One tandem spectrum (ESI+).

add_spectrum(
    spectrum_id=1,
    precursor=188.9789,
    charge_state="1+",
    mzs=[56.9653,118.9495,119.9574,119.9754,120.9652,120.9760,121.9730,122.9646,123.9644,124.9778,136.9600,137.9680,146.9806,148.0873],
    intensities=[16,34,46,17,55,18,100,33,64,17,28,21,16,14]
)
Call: Likely inorganic or metal-containing ion. (p = 0.80). RT = 710 s

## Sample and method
Sample origin: Mus musculus
MS platform: Q Exactive
Extract: methanol-water (1:1)
Method: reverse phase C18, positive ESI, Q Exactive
Material: stomach
Title: ABX 3D Mouse Plates 1-16
